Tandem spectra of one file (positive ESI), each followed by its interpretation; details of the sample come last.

add_spectrum(id="F1", charge="1+", parent_mz=460.2179, x=np.array([117.070, 85.029, 129.055, 71.050, 147.065, 164.092, 115.055, 57.034, 133.065]), abundance=np.array([1.00, 0.20, 0.16, 0.13, 0.06, 0.04, 0.01, 0.01, 0.01]), ion=["C9H9+", "C4H5O2+", "C6H9O3+", "C4H7O+", "C6H11O4+", "C6H14NO4+", "", "", ""])
Interpretation: [M+NH4]+ of C21H30O10; a weak lead is CC1OC(OCC2OC(OCC=Cc3ccccc3)C(O)C(O)C2O)C(O)C(O)C1O or something close to it. Elutes at 277 s.
Ranked candidates for C21H30O10 [M+NH4]+: 0.33 CC1OC(OCC2OC(OCC=Cc3ccccc3)C(O)C(O)C2O)C(O)C(O)C1O; 0.67 not listed

add_spectrum(id="F2", charge="1+", parent_mz=538.2293, x=np.array([175.075, 137.060, 311.128, 163.075, 323.128, 279.101, 161.060, 85.029, 291.101, 193.086, 325.143, 187.076, 199.076, 131.049]), abundance=np.array([1.00, 0.79, 0.43, 0.34, 0.26, 0.13, 0.11, 0.11, 0.09, 0.08, 0.07, 0.07, 0.06, 0.06]), ion=["C11H11O2+", "C8H9O2+", "C19H19O4+", "C10H11O2+", "", "C18H15O3+", "C10H9O2+", "C4H5O2+", "C19H15O3+", "C11H13O3+", "C20H21O4+", "C12H11O2+", "C13H11O2+", "C9H7O+"])
Interpretation: [M+NH4]+ of C26H32O11; a weak lead is COc1cc(C2Oc3c(OC)cc(C=CCO)cc3C2COC2OC(CO)C(O)C(O)C2O)ccc1O or something close to it. Likely class: 2-arylbenzofuran flavonoids. Elutes at 285 s.
Ranked candidates for C26H32O11 [M+NH4]+: 0.30 Dehydrodiconiferyl alcohol 4-O-beta-D-glucopyranoside, COc1cc(C2Oc3c(OC)cc(C=CCO)cc3C2CO)ccc1OC1OC(CO)C(O)C(O)C1O; 0.05 COc1cc(C2Oc3c(OC)cc(C=CCO)cc3C2COC2OC(CO)C(O)C(O)C2O)ccc1O; 0.05 COc1cc(C2Oc3c(OC)cc(C=CCOC4OC(CO)C(O)C(O)C4O)cc3C2CO)ccc1O; 0.60 not listed

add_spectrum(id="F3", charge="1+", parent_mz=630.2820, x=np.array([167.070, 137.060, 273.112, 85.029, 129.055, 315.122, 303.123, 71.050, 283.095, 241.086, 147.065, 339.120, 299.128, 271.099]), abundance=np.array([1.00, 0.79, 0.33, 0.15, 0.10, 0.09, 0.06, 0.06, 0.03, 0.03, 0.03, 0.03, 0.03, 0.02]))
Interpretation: Small ions: 167.070 C9H11O3+, 137.060 C8H9O2+, 129.055 C6H9O3+, 85.029 C4H5O2+. Ranked ion formulas (unconfirmed): C35H40N3O8+ 0.22. Elutes at 285 s.

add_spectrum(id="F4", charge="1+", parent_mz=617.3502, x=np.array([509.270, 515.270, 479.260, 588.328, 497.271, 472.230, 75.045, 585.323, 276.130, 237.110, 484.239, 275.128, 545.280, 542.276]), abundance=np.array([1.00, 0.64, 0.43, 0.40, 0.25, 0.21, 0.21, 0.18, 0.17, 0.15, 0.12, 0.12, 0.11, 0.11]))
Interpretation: Mass differences fit CH4O to 585.323. Small ions: 75.045 C3H7O2+. Elutes at 287 s.

add_spectrum(id="F5", charge="1+", parent_mz=595.2015, x=np.array([595.200, 203.053, 385.125, 206.056, 232.070, 207.063, 325.070, 337.070, 301.818, 489.908, 128.082, 119.100, 252.108, 105.036]), abundance=np.array([1.00, 0.19, 0.18, 0.07, 0.04, 0.03, 0.02, 0.02, 0.02, 0.02, 0.02, 0.02, 0.02, 0.02]), ion=["precursor", "C6H12NaO6+", "C19H22NaO7+", "C9H11NaO4+•", "C11H13NaO4+•", "C9H12NaO4+", "C18H13O6+", "", "", "", "", "", "", ""])
Interpretation: Ion formula probably C26H36NaO14+. Another ion of the same compound would help confirm this. Elutes at 226 s.

add_spectrum(id="F6", charge="1+", parent_mz=582.2189, x=np.array([541.262, 85.029, 129.055, 71.050, 147.065, 257.081, 323.091, 225.055, 281.081, 164.092, 299.092, 57.034, 69.034, 111.044]), abundance=np.array([1.00, 0.58, 0.40, 0.35, 0.15, 0.14, 0.10, 0.08, 0.07, 0.05, 0.04, 0.03, 0.03, 0.03]), ion=["", "C4H5O2+", "C6H9O3+", "C4H7O+", "C6H11O4+", "C15H13O4+", "", "C14H9O3+", "C17H13O4+", "C6H14NO4+", "C17H15O5+", "", "", ""])
Interpretation: C27H36NO13+; most likely C27H32O13 as [M+NH4]+. No structure assigned. Elutes at 277 s.

add_spectrum(id="F7", parent_mz=616.2603, x=np.array([209.081, 193.086, 191.070, 181.086, 177.055, 161.060, 149.060, 153.091, 121.065, 93.034, 387.142, 125.060, 369.133, 106.042]), abundance=np.array([1.00, 0.16, 0.14, 0.12, 0.11, 0.11, 0.08, 0.03, 0.03, 0.02, 0.02, 0.01, 0.01, 0.01]), ion=["C11H13O4+", "C11H13O3+", "C11H11O3+", "C10H13O3+", "C10H9O3+", "C10H9O2+", "C9H9O2+", "", "", "", "", "", "", ""])
Interpretation: [M+NH4]+ of C28H38O14; a weak lead is COc1cc(C=CCO)cc(OC)c1OC(CO)C(O)c1cc(OC)c(OC2OC(CO)C(O)C(O)C2O)c(OC)c1 or something close to it. Likely class: Lignan glycosides. Elutes at 251 s.
Ranked candidates for C28H38O14 [M+NH4]+: 0.11 COc1cc(C=CCO)cc(OC)c1OC(CO)C(O)c1cc(OC)c(OC2OC(CO)C(O)C(O)C2O)c(OC)c1; 0.09 COc1cc(C(O)C(COC2OC(CO)C(O)C(O)C2O)Oc2c(OC)cc(C=CCO)cc2OC)cc(OC)c1O; 0.04 COc1cc(C(O)C(CO)Oc2c(OC)cc(C=CCOC3OC(CO)C(O)C(O)C3O)cc2OC)cc(OC)c1O; 0.03 COc1cc(C(O)C(COC2C(O)OC(CO)C(O)C2O)Oc2c(OC)cc(C=CCO)cc2OC)cc(OC)c1O; 0.73 not listed

add_spectrum(id="F8", charge="1+", parent_mz=586.2502, x=np.array([209.081, 177.055, 181.086, 149.060, 191.070, 545.197, 153.091, 161.060, 193.086, 93.034, 165.055, 121.065, 125.060, 106.042]), abundance=np.array([1.00, 0.21, 0.18, 0.15, 0.10, 0.08, 0.07, 0.06, 0.06, 0.04, 0.03, 0.02, 0.02, 0.02]), ion=["C11H13O4+", "C10H9O3+", "C10H13O3+", "C9H9O2+", "C11H11O3+", "", "C9H13O2+", "C10H9O2+", "C11H13O3+", "C6H5O+", "", "", "", ""])
Interpretation: [M+NH4]+ of C27H36O13; a weak lead is Citrusin B, COc1cc(C(O)C(CO)Oc2c(OC)cc(C=CCO)cc2OC)ccc1OC1OC(CO)C(O)C(O)C1O or something close to it. Elutes at 250 s.
Ranked candidates for C27H36O13 [M+NH4]+: 0.30 Citrusin B, COc1cc(C(O)C(CO)Oc2c(OC)cc(C=CCO)cc2OC)ccc1OC1OC(CO)C(O)C(O)C1O; 0.11 Guaiacylglycerol beta-sinapyl ether 7-O-glucoside, COc1cc(C(OC2OC(CO)C(O)C(O)C2O)C(CO)Oc2c(OC)cc(C=CCO)cc2OC)ccc1O; 0.03 COc1cc(C(O)C(CO)Oc2c(OC)cc(C=CCOC3OC(CO)C(O)C(O)C3O)cc2OC)ccc1O; 0.56 not listed

add_spectrum(id="F9", charge="1+", parent_mz=540.2087, x=np.array([195.065, 205.050, 107.049, 145.050, 223.060, 127.039, 177.055, 85.029, 161.060, 97.029, 207.065, 219.102, 241.070, 321.097]), abundance=np.array([1.00, 0.33, 0.28, 0.25, 0.20, 0.17, 0.14, 0.12, 0.11, 0.09, 0.08, 0.08, 0.06, 0.05]), ion=["C10H11O4+", "C11H9O4+", "C7H7O+", "C6H9O4+", "C11H11O5+", "C6H7O3+", "C10H9O3+", "C4H5O2+", "C10H9O2+", "C5H5O2+", "C11H11O4+", "C13H15O3+", "", "C16H17O7+"])
Interpretation: C25H34NO12+; most likely C25H30O12 as [M+NH4]+. No structure assigned. Elutes at 268 s.

add_spectrum(id="F10", charge="1+", parent_mz=490.2291, x=np.array([85.029, 129.055, 71.050, 147.065, 165.091, 164.092, 57.034, 83.050, 145.050, 127.039, 75.045, 111.044, 97.029, 146.081]), abundance=np.array([1.00, 0.69, 0.56, 0.24, 0.14, 0.07, 0.05, 0.04, 0.04, 0.04, 0.04, 0.04, 0.02, 0.02]), ion=["C4H5O2+", "C6H9O3+", "C4H7O+", "C6H11O4+", "C10H13O2+", "C6H14NO4+", "C3H5O+", "C5H7O+", "C6H9O4+", "C6H7O3+", "", "", "", ""])
Interpretation: [M+NH4]+ of C22H32O11; a weak lead is Eugenol rutinoside, C=CCc1ccc(OC2OC(COC3OC(C)C(O)C(O)C3O)C(O)C(O)C2O)c(OC)c1 or something close to it. Elutes at 288 s.
Ranked candidates for C22H32O11 [M+NH4]+: 0.35 Eugenol rutinoside, C=CCc1ccc(OC2OC(COC3OC(C)C(O)C(O)C3O)C(O)C(O)C2O)c(OC)c1; 0.65 not listed

add_spectrum(id="F11", charge="1+", parent_mz=492.2086, x=np.array([131.049, 163.075, 115.039, 133.050, 87.045, 97.029, 150.077, 137.060, 205.071, 187.060, 127.040, 85.029, 69.034, 245.013]), abundance=np.array([1.00, 0.88, 0.26, 0.20, 0.12, 0.08, 0.07, 0.06, 0.05, 0.05, 0.05, 0.05, 0.04, 0.04]), ion=["C9H7O+", "C10H11O2+", "C5H7O3+", "C5H9O4+", "C4H7O2+", "C5H5O2+", "C5H12NO4+", "C8H9O2+", "C8H13O6+", "C8H11O5+", "C6H7O3+", "C4H5O2+", "C4H5O+", ""])
Interpretation: [M+NH4]+ of C21H30O12; a weak lead is COc1cc(C=CCO)ccc1OC1OC(COC2OCC(O)(CO)C2O)C(O)C(O)C1O or something close to it. Elutes at 215 s.
Ranked candidates for C21H30O12 [M+NH4]+: 0.06 COc1cc(C=CCO)ccc1OC1OC(CO)C(O)C(OC2OCC(O)(CO)C2O)C1O; 0.04 COc1cc(C=CCOC2OC(COC3OCC(O)(CO)C3O)C(O)C(O)C2O)ccc1O; 0.04 COc1cc(C=CCO)ccc1OC1OC(COC2OCC(O)(CO)C2O)C(O)C(O)C1O; 0.86 not listed

add_spectrum(id="F12", charge="1+", parent_mz=602.2808, x=np.array([167.070, 405.191, 193.086, 355.154, 163.075, 387.180, 249.112, 250.115, 181.086, 233.117, 179.070, 237.112, 251.119, 323.128]), abundance=np.array([1.00, 0.34, 0.31, 0.25, 0.24, 0.19, 0.11, 0.09, 0.08, 0.07, 0.07, 0.07, 0.06, 0.05]), ion=["C9H11O3+", "C22H29O7+", "C11H13O3+", "", "C10H11O2+", "", "C14H17O4+", "", "C10H13O3+", "C14H17O3+", "C10H11O3+", "C13H17O4+", "", "C20H19O4+"])
Interpretation: [M+NH4]+ of C28H40O13; a weak lead is COc1cc(CC(CO)C(COC2OC(CO)C(O)C(O)C2O)Cc2cc(OC)c(O)c(OC)c2)cc(OC)c1O or something close to it. Elutes at 251 s.
Ranked candidates for C28H40O13 [M+NH4]+: 0.23 COc1cc(CC(CO)C(COC2OC(CO)C(O)C(O)C2O)Cc2cc(OC)c(O)c(OC)c2)cc(OC)c1O; 0.04 COCC(Cc1cc(OC)c(O)c(OC)c1)C(COC1OC(CO)C(O)C(O)C1O)Cc1cc(O)c(O)c(OC)c1; 0.03 COc1cc(CC(CO)C(CO)Cc2cc(OC)c(OC3OC(CO)C(O)C(O)C3O)c(OC)c2)cc(OC)c1O; 0.70 not listed

add_spectrum(id="F13", parent_mz=434.2750, x=np.array([133.050, 115.039, 145.050, 191.143, 97.029, 133.101, 87.045, 85.029, 209.154, 150.076, 163.060, 173.133, 127.039, 69.034]), abundance=np.array([1.00, 0.86, 0.33, 0.32, 0.26, 0.25, 0.21, 0.20, 0.17, 0.15, 0.15, 0.12, 0.11, 0.09]), ion=["C5H9O4+", "C5H7O3+", "C6H9O4+", "C13H19O+", "C5H5O2+", "C10H13+", "C4H7O2+", "C4H5O2+", "C13H21O2+", "C5H12NO4+", "C6H11O5+", "C13H17+", "C6H7O3+", "C4H5O+"])
Interpretation: Ion formula probably C21H40NO8+. This scan alone may not settle the call. Elutes at 254 s.

add_spectrum(id="F14", charge="1+", parent_mz=464.2130, x=np.array([135.080, 133.050, 115.039, 97.029, 87.045, 177.091, 150.076, 85.029, 69.034, 145.050, 219.102, 249.112, 195.102, 201.091]), abundance=np.array([1.00, 0.80, 0.80, 0.29, 0.29, 0.27, 0.17, 0.15, 0.15, 0.12, 0.12, 0.07, 0.07, 0.06]), ion=["C9H11O+", "C5H9O4+", "C5H7O3+", "C5H5O2+", "C4H7O2+", "C11H13O2+", "C5H12NO4+", "C4H5O2+", "C4H5O+", "C6H9O4+", "C13H15O3+", "C14H17O4+", "C11H15O3+", "C13H13O2+"])
Interpretation: [M+NH4]+ of C20H30O11; a weak lead is COc1ccc(CCOC2OC(COC3OC(CO)C(O)C3O)C(O)C(O)C2O)cc1 or something close to it. Elutes at 257 s.
Ranked candidates for C20H30O11 [M+NH4]+: 0.36 COc1ccc(CCOC2OC(COC3OC(CO)C(O)C3O)C(O)C(O)C2O)cc1; 0.04 COc1ccc(CCOC2OC(COC3OCC(O)C(O)C3O)C(O)C(O)C2O)cc1; 0.60 not listed

add_spectrum(id="F15", charge="1+", parent_mz=462.3066, x=np.array([85.065, 93.071, 71.050, 149.132, 135.117, 137.096, 107.086, 145.102, 201.163, 95.086, 119.086, 151.111, 145.049, 147.116]), abundance=np.array([1.00, 0.34, 0.30, 0.30, 0.21, 0.18, 0.18, 0.17, 0.14, 0.13, 0.12, 0.12, 0.12, 0.10]), ion=["C5H9O+", "C7H9+", "C4H7O+", "C11H17+", "C10H15+", "C9H13O+", "C8H11+", "C11H13+", "C15H21+", "C7H11+", "C9H11+", "C10H15O+", "C6H9O4+", "C11H15+"])
Interpretation: C23H44NO8+; most likely C23H40O8 as [M+NH4]+. No structure assigned. Elutes at 283 s.

add_spectrum(id="F16", charge="1+", parent_mz=700.2818, x=np.array([167.070, 437.160, 473.180, 211.075, 485.182, 199.075, 423.145, 449.159, 377.137, 181.086, 187.075, 353.138, 341.139, 365.139]), abundance=np.array([1.00, 0.33, 0.27, 0.23, 0.20, 0.20, 0.17, 0.13, 0.12, 0.11, 0.10, 0.10, 0.10, 0.10]), ion=["C9H11O3+", "", "C25H29O9+", "C14H11O2+", "", "C13H11O2+", "", "", "", "C10H13O3+", "C12H11O2+", "C21H21O5+", "C20H21O5+", "C22H21O5+"])
Interpretation: [M+NH4]+ of C32H42O16; a weak lead is COc1cc(C2Oc3c(OC)cc(C=CCOC4OC(CO)C(O)C(O)C4O)cc3C2CO)ccc1OC1OC(CO)C(O)C(O)C1O or something close to it. Elutes at 237 s.

add_spectrum(id="F17", charge="1+", parent_mz=564.3386, x=np.array([211.169, 193.159, 135.117, 175.148, 109.102, 119.086, 373.222, 133.101, 137.096, 121.102, 95.086, 151.148, 123.081]), abundance=np.array([1.00, 0.42, 0.22, 0.15, 0.11, 0.11, 0.09, 0.02, 0.02, 0.01, 0.01, 0.01, 0.01]), ion=["C13H23O2+", "C13H21O+", "C10H15+", "C13H19+", "C8H13+", "C9H11+", "C19H33O7+", "", "", "", "", "", ""])
Interpretation: C27H50NO11+; most likely C27H46O11 as [M+NH4]+. No structure assigned. Elutes at 276 s.

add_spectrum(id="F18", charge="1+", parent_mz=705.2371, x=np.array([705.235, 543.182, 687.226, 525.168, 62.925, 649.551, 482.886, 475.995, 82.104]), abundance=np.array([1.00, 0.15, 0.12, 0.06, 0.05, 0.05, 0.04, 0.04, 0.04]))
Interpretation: Ion formula probably C32H42NaO16+. Elutes at 238 s.

add_spectrum(id="F19", charge="1+", parent_mz=556.2397, x=np.array([179.070, 137.060, 161.060, 311.128, 163.075, 131.049, 175.075, 151.076, 187.076, 279.102, 119.049, 205.086, 341.140, 165.055]), abundance=np.array([1.00, 0.83, 0.78, 0.50, 0.50, 0.46, 0.36, 0.36, 0.31, 0.23, 0.19, 0.18, 0.17, 0.16]), ion=["C10H11O3+", "C8H9O2+", "C10H9O2+", "", "C10H11O2+", "C9H7O+", "C11H11O2+", "C9H11O2+", "C12H11O2+", "C18H15O3+", "C8H7O+", "C12H13O3+", "", "C9H9O3+"])
Interpretation: [M+NH4]+ of C26H34O12; a weak lead is COc1cc(C(OC2OC(CO)C(O)C(O)C2O)C(CO)Oc2ccc(C=CCO)cc2OC)ccc1O or something close to it. Elutes at 243 s.
Ranked candidates for C26H34O12 [M+NH4]+: 0.30 Citrusin A, COc1cc(C=CCO)ccc1OC(CO)C(O)c1ccc(OC2OC(CO)C(O)C(O)C2O)c(OC)c1; 0.13 COc1ccc(C(OC2OC(CO)C(O)C(O)C2O)C(CO)Oc2ccc(C=CCO)cc2OC)cc1O; 0.11 COc1cc(C(OC2OC(CO)C(O)C(O)C2O)C(CO)Oc2ccc(C=CCO)cc2OC)ccc1O; 0.07 COc1cc(C(O)C(CO)Oc2ccc(C=CCOC3OC(CO)C(O)C(O)C3O)cc2OC)ccc1O; 0.07 COc1cc(C(O)C(COC2OC(CO)C(O)C(O)C2O)Oc2ccc(C=CCO)cc2OC)ccc1O; 0.32 not listed

add_spectrum(id="F20", charge="1+", parent_mz=647.1585, x=np.array([647.157, 467.095, 485.106, 527.120, 395.075, 365.063, 335.053, 449.084, 148.172, 614.786, 253.868, 447.188, 250.828]), abundance=np.array([1.00, 0.29, 0.24, 0.08, 0.05, 0.03, 0.03, 0.03, 0.02, 0.02, 0.02, 0.02, 0.02]), ion=["precursor", "C22H20NaO10+", "C22H22NaO11+", "C26H23O12+", "C19H16NaO8+", "C18H14NaO7+", "C17H12NaO6+", "C22H18NaO9+", "", "", "", "", ""])
Interpretation: C28H32NaO16+; most likely C28H32O16 as [M+Na]+. No structure assigned. Elutes at 256 s.
Ranked candidates for C28H32O16 [M+Na]+: 0.10 7-O-glucosylisoscoparin, COc1cc(-c2cc(=O)c3c(O)c(C4OC(CO)C(O)C(O)C4O)c(OC4OC(CO)C(O)C(O)C4O)cc3o2)ccc1O; 0.03 Isoscoparin 2''-O-glucoside, COc1cc(-c2cc(=O)c3c(O)c(C4OC(CO)C(O)C(O)C4OC4OC(CO)C(O)C(O)C4O)c(O)cc3o2)ccc1O; 0.87 not listed

add_spectrum(id="F21", charge="1+", parent_mz=448.2180, x=np.array([85.029, 129.055, 71.050, 147.065, 145.050, 164.092, 127.039, 111.045, 83.050, 57.034, 75.045, 163.060, 255.085, 309.118]), abundance=np.array([1.00, 0.79, 0.44, 0.38, 0.12, 0.11, 0.07, 0.06, 0.06, 0.04, 0.04, 0.04, 0.04, 0.03]), ion=["C4H5O2+", "C6H9O3+", "C4H7O+", "C6H11O4+", "C6H9O4+", "C6H14NO4+", "C6H7O3+", "C6H7O2+", "C5H7O+", "C3H5O+", "C3H7O2+", "C6H11O5+", "", ""])
Interpretation: [M+NH4]+ of C20H30O10; a weak lead is CC1OC(OC2C(O)C(CO)OC(OCCc3ccccc3)C2O)C(O)C(O)C1O or something close to it. Elutes at 257 s.
Ranked candidates for C20H30O10 [M+NH4]+: 0.30 2-Phenylethyl D-rutinoside, CC1OC(OCC2OC(OCCc3ccccc3)C(O)C(O)C2O)C(O)C(O)C1O; 0.05 CC1OC(OC2C(O)C(CO)OC(OCCc3ccccc3)C2O)C(O)C(O)C1O; 0.04 CC1OC(OC2C(OCCc3ccccc3)OC(CO)C(O)C2O)C(O)C(O)C1O; 0.61 not listed

add_spectrum(id="F22", charge="1+", parent_mz=568.2392, x=np.array([167.070, 341.138, 175.075, 191.070, 179.070, 371.149, 359.149, 187.075, 309.112, 353.138, 205.086, 161.060, 281.117, 321.112]), abundance=np.array([1.00, 0.27, 0.23, 0.14, 0.14, 0.13, 0.12, 0.12, 0.10, 0.09, 0.07, 0.05, 0.05, 0.05]), ion=["C9H11O3+", "C20H21O5+", "C11H11O2+", "C11H11O3+", "C10H11O3+", "C21H23O6+", "C20H23O6+", "C12H11O2+", "C19H17O4+", "", "C12H13O3+", "C10H9O2+", "C18H17O3+", ""])
Interpretation: [M+NH4]+ of C27H34O12; a weak lead is Scorzonoside, COc1cc(C2Oc3c(OC)cc(C=CCO)cc3C2CO)cc(OC)c1OC1OC(CO)C(O)C(O)C1O or something close to it. Likely class: 2-arylbenzofuran flavonoids. Elutes at 267 s.
Ranked candidates for C27H34O12 [M+NH4]+: 0.13 Scorzonoside, COc1cc(C2Oc3c(OC)cc(C=CCO)cc3C2CO)cc(OC)c1OC1OC(CO)C(O)C(O)C1O; 0.04 COc1cc(C2Oc3c(OC)cc(C=CCO)cc3C2COC2OC(CO)C(O)C(O)C2O)cc(OC)c1O; 0.83 not listed

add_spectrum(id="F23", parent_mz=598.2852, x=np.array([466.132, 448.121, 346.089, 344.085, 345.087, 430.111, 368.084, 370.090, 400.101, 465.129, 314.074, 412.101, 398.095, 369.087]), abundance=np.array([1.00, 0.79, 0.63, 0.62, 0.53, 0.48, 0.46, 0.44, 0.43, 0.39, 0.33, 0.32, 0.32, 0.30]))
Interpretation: The ion is C29H44NO12+. This scan alone may not settle the call. Elutes at 261 s.

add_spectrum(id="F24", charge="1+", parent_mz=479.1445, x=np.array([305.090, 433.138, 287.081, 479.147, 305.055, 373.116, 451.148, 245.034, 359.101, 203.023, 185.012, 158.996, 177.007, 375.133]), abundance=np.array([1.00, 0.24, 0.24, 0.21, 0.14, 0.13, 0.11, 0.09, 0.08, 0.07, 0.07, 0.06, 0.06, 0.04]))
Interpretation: Likely metal adduct ion. Elutes at 224 s.

add_spectrum(id="F25", charge="1+", parent_mz=434.2023, x=np.array([85.029, 89.060, 129.055, 71.050, 147.065, 135.065, 91.055, 127.039, 145.050, 97.029, 164.092, 75.045, 209.154, 261.097]), abundance=np.array([1.00, 0.96, 0.79, 0.54, 0.33, 0.19, 0.16, 0.14, 0.13, 0.11, 0.11, 0.07, 0.06, 0.06]), ion=["C4H5O2+", "C4H9O2+", "C6H9O3+", "C4H7O+", "C6H11O4+", "C5H11O4+", "C7H7+", "C6H7O3+", "C6H9O4+", "C5H5O2+", "C6H14NO4+", "C3H7O2+", "C13H21O2+", "C11H17O7+"])
Interpretation: [M+NH4]+ of C19H28O10; a weak lead is CC1OC(OC2C(OCc3ccccc3)OC(CO)C(O)C2O)C(O)C(O)C1O or something close to it. Elutes at 235 s.
Ranked candidates for C19H28O10 [M+NH4]+: 0.15 hydrangeifolin I, CC1OC(OCC2OC(OCc3ccccc3)C(O)C(O)C2O)C(O)C(O)C1O; 0.12 CC1OC(OC2C(OCc3ccccc3)OC(CO)C(O)C2O)C(O)C(O)C1O; 0.73 not listed

add_spectrum(id="F26", charge="1+", parent_mz=533.2021, x=np.array([167.070, 187.075, 341.138, 175.075, 309.112, 321.112, 161.060, 353.138, 191.070, 281.117, 199.075, 289.086, 85.029, 107.050]), abundance=np.array([1.00, 0.30, 0.30, 0.25, 0.17, 0.14, 0.14, 0.13, 0.12, 0.11, 0.09, 0.04, 0.04, 0.04]), ion=["C9H11O3+", "C12H11O2+", "C20H21O5+", "C11H11O2+", "C19H17O4+", "C20H17O4+", "C10H9O2+", "C21H21O5+", "C11H11O3+", "C18H17O3+", "C13H11O2+", "C19H13O3+", "", ""])
Interpretation: [M+H-H2O]+ of C27H34O12; a weak lead is COc1cc(C2Oc3c(OC)cc(C=CCO)cc3C2COC2OC(CO)C(O)C(O)C2O)cc(OC)c1O or something close to it. Elutes at 266 s.

add_spectrum(id="F27", charge="1+", parent_mz=561.1951, x=np.array([561.195, 185.057, 131.049, 203.053, 163.076, 381.130, 219.062, 383.146, 161.060, 201.037, 202.061, 218.054, 364.116]), abundance=np.array([1.00, 0.16, 0.11, 0.11, 0.09, 0.06, 0.05, 0.04, 0.03, 0.02, 0.01, 0.01, 0.01]), ion=["precursor", "C10H10NaO2+", "C9H7O+", "C6H12NaO6+", "C10H11O2+", "C20H22NaO6+", "C10H12NaO4+", "C20H24NaO6+", "C10H9O2+", "C6H10NaO6+", "", "", ""])
Interpretation: [M+Na]+ of C26H34O12; a weak lead is COc1cc(C(O)C(CO)Oc2ccc(C=CCOC3OC(CO)C(O)C(O)C3O)cc2OC)ccc1O or something close to it. Elutes at 243 s.
Ranked candidates for C26H34O12 [M+Na]+: 0.14 COc1cc(C(O)C(CO)Oc2ccc(C=CCOC3OC(CO)C(O)C(O)C3O)cc2OC)ccc1O; 0.05 COc1cc(C(OC2OC(CO)C(O)C(O)C2O)C(CO)Oc2ccc(C=CCO)cc2OC)ccc1O; 0.81 not listed

add_spectrum(id="F28", charge="1+", parent_mz=510.2189, x=np.array([185.081, 85.029, 129.055, 71.050, 277.107, 69.034, 197.081, 147.065, 251.091, 153.055, 295.118, 209.081, 227.091, 170.057]), abundance=np.array([1.00, 0.25, 0.19, 0.14, 0.12, 0.07, 0.06, 0.06, 0.06, 0.05, 0.05, 0.05, 0.04, 0.03]), ion=["C9H13O4+", "C4H5O2+", "C6H9O3+", "C4H7O+", "C15H17O5+", "C4H5O+", "C10H13O4+", "C6H11O4+", "C13H15O5+", "C8H9O3+", "", "C11H13O4+", "C11H15O5+", ""])
Interpretation: [M+NH4]+ of C21H32O13; a weak lead is COc1cc(OC2OC(CO)C(O)C(O)C2OC2OC(C)C(O)C(O)C2O)cc(OC)c1OC or something close to it. Elutes at 221 s.

add_spectrum(id="F29", charge="1+", parent_mz=689.2418, x=np.array([689.241, 205.047, 415.135, 429.153, 492.160, 279.084, 209.081, 493.169, 266.076, 167.071, 445.150, 210.084, 249.073, 151.039]), abundance=np.array([1.00, 0.49, 0.11, 0.09, 0.07, 0.06, 0.05, 0.04, 0.04, 0.03, 0.02, 0.02, 0.02, 0.01]), ion=["precursor", "C9H10NaO4+", "", "C21H26NaO8+", "C22H29NaO11+•", "C12H16NaO6+", "C11H13O4+", "C22H30NaO11+", "", "C9H11O3+", "C23H25O9+", "", "", ""])
Interpretation: C32H42NaO15+; most likely C32H42O15 as [M+Na]+. No structure assigned. Elutes at 250 s.
Ranked candidates for C32H42O15 [M+Na]+: 0.13 COc1cc(C(O)C(CO)Oc2c(OC)cc(C(O)C(CO)Oc3c(OC)cc(C(O)C(O)CO)cc3OC)cc2OC)ccc1O (in silico); 0.87 not listed

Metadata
Species named by the depositors: Viridiplantae
Acquired on: Orbitrap Fusion
Material: leaf
Setting: botanical garden, adult live plants
Project: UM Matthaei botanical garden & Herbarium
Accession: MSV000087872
